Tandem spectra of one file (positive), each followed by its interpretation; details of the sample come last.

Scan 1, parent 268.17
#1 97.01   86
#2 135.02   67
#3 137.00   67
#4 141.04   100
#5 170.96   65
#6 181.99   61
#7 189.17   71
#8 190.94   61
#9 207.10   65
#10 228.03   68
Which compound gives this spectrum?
Tentative composition C18H22NO+. This scan alone may not settle the call. Observed at 174 s.

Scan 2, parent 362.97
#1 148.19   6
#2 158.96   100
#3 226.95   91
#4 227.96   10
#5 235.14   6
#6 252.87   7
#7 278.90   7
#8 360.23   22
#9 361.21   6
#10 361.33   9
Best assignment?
Likely inorganic or metal-containing ion. This scan alone may not settle the call. (p = 0.65). Observed at 634 s.

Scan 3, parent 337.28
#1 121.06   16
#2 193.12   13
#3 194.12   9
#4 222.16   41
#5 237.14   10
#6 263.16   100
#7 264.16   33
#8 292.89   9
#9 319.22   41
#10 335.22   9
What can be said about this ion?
Tentative composition C21H37O3+. This scan alone may not settle the call. Observed at 447 s.

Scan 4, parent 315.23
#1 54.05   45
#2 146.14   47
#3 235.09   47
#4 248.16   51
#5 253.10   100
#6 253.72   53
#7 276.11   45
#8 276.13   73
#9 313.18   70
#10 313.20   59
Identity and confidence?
Tentative composition C14H32N2NaO4+. This ion alone may not settle the call. Observed at 266 s.

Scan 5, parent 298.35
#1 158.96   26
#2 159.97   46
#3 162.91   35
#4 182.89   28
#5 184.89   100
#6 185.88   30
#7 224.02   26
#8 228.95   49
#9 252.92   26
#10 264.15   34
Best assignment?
Tentative composition C20H44N+. Observed at 638 s.

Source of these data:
Sample origin: Cyanobacteria
MS platform: maXis
Preparation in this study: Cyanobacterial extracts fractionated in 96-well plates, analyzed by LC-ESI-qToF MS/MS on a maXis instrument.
Method: LC-ESI-qToF MS/MS, maXis
Data set: Cyanobacteria
